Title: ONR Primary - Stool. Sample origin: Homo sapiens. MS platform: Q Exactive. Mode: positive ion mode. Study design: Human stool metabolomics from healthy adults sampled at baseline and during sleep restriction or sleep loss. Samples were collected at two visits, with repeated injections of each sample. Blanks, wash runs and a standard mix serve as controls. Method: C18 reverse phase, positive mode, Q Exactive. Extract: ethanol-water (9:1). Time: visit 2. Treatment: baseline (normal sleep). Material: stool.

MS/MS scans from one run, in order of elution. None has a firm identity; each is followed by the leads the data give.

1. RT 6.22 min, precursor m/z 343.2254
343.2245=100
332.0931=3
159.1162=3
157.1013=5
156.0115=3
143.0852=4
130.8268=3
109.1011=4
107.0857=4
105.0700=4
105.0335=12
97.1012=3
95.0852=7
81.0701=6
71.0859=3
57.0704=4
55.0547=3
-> Ranked ion formulas (unconfirmed): C22H31O3+ (84% of fragment height). Under C22H31O3+: fragment formulas: 159.1162 C12H15+, 157.1013 C12H13+, 143.0852 C11H11+, 109.1011 C8H13+, 107.0857 C8H11+, 105.0700 C8H9+, 105.0335 C7H5O+, 97.1012 C7H13+, 95.0852 C7H11+, 81.0701 C6H9+, 71.0859 C5H11+, 57.0704 C4H9+, 55.0547 C4H7+.

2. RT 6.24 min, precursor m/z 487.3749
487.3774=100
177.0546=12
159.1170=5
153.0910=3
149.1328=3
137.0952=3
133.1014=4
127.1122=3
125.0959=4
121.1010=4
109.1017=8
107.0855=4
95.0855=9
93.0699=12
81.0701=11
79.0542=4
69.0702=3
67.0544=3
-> Fragments with one fitting formula: 159.1170 C12H15+, 149.1328 C11H17+, 133.1014 C10H13+, 127.1122 C8H15O+, 125.0959 C8H13O+, 121.1010 C9H13+, 109.1017 C8H13+, 107.0855 C8H11+, 95.0855 C7H11+, 93.0699 C7H9+, 81.0701 C6H9+, 79.0542 C6H7+, 69.0702 C5H9+, 67.0544 C5H7+. Ranked ion formulas (unconfirmed): C29H52NaO4+ (89% of fragment height).

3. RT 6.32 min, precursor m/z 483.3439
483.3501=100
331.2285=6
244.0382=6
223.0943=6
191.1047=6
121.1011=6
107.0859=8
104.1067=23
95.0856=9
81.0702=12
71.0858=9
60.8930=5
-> Fragments with one fitting formula: 121.1011 C9H13+, 107.0859 C8H11+, 104.1067 C5H14NO+, 95.0856 C7H11+, 81.0702 C6H9+, 71.0858 C5H11+. Often a marker: 104.1067 (choline); isomers are possible.
